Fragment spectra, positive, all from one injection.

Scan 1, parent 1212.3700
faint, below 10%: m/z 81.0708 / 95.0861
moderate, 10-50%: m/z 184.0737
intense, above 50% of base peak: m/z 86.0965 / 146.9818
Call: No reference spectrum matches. No formula scored well. By mass alone: 95.0861 C7H11+, 86.0965 C5H12N+. Eluted at 6.7 min.

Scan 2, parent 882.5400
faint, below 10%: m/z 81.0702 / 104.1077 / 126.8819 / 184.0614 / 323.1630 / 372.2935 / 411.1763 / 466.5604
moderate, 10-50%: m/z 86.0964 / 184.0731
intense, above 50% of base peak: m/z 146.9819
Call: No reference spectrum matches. No formula scored well. By mass alone: 104.1077 C5H14NO+, 86.0964 C5H12N+. Eluted at 7.6 min.

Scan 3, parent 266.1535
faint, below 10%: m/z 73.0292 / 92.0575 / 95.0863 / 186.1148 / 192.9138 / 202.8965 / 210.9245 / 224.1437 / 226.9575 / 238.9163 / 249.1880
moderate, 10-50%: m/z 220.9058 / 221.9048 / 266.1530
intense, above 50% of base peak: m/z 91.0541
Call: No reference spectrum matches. No formula scored well. By mass alone: 91.0541 C7H7+, 73.0292 C3H5O2+. Possible markers: 91.0541 (benzyl or tropylium). Eluted at 4.4 min.

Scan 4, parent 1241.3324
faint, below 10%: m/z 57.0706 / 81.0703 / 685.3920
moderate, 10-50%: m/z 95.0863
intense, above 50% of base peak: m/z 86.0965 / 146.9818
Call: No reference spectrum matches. No formula scored well. By mass alone: 95.0863 C7H11+, 86.0965 C5H12N+, 57.0706 C4H9+. Possible markers: 86.0965 (leucine or isoleucine immonium). Eluted at 7.1 min.

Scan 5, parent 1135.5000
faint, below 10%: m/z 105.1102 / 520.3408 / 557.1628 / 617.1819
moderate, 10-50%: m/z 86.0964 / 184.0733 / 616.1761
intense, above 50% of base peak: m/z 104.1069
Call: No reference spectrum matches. No formula scored well. By mass alone: 104.1069 C5H14NO+, 86.0964 C5H12N+. Possible markers: 104.1069 (choline). Eluted at 5.0 min.

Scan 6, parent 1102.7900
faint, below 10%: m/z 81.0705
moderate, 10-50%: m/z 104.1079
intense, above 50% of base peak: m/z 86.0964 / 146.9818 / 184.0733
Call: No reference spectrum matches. No formula scored well. By mass alone: 104.1079 C5H14NO+, 86.0964 C5H12N+, 81.0705 C6H9+. Possible markers: 104.1079 (choline). Eluted at 5.3 min.

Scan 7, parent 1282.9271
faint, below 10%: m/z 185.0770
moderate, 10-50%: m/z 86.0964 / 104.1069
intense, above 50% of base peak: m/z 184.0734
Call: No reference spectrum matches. No formula scored well. By mass alone: 104.1069 C5H14NO+, 86.0964 C5H12N+. Possible markers: 104.1069 (choline). Eluted at 5.3 min.

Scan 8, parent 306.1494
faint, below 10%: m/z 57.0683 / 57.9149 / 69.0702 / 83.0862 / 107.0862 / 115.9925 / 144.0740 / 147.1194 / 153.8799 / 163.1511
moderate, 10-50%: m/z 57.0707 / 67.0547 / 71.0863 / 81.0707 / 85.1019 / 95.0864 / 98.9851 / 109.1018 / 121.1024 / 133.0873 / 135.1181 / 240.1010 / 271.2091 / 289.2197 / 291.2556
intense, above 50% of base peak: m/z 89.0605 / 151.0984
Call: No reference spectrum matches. No formula scored well. By mass alone: 109.1018 C8H13+, 107.0862 C8H11+, 95.0864 C7H11+, 89.0605 C4H9O2+, 85.1019 C6H13+, 83.0862 C6H11+, 81.0707 C6H9+, 71.0863 C5H11+, 69.0702 C5H9+, 67.0547 C5H7+, 57.0707 C4H9+. Possible markers: 89.0605 (polyethylene glycol unit). Eluted at 5.2 min.

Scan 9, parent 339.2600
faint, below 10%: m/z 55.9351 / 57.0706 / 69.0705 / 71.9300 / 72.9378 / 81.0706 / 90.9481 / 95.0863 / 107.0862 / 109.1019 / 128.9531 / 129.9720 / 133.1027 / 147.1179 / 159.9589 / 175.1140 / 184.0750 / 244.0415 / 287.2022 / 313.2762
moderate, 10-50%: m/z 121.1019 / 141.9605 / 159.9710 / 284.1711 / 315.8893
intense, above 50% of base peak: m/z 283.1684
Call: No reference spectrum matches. No formula scored well. By mass alone: 121.1019 C9H13+, 109.1019 C8H13+, 95.0863 C7H11+, 81.0706 C6H9+, 69.0705 C5H9+. Eluted at 4.6 min.

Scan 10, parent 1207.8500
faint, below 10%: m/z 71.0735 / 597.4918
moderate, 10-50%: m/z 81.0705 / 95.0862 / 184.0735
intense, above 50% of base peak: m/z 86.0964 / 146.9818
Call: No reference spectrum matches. No formula scored well. By mass alone: 95.0862 C7H11+, 86.0964 C5H12N+, 81.0705 C6H9+. Eluted at 6.1 min.

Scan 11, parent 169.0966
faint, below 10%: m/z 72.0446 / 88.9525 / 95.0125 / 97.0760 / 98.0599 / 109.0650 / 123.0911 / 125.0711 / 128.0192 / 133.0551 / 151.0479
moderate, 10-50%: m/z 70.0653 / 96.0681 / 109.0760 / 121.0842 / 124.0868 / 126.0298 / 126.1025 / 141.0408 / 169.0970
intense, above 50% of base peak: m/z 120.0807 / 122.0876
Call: The ion is C8H13N2O2+. Eluted at 0.5 min.

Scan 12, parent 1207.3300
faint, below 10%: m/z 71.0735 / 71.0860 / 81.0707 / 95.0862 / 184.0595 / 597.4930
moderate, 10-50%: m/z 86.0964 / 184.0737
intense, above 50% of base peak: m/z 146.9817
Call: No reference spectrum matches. No formula scored well. By mass alone: 95.0862 C7H11+, 86.0964 C5H12N+, 81.0707 C6H9+. Eluted at 6.2 min.

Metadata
Organism: Homo sapiens
MS platform: Q Exactive
Preparation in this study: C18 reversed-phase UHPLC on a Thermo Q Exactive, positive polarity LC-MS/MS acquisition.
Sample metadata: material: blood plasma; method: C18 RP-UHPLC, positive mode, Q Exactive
Data set: ONR HumanStudy
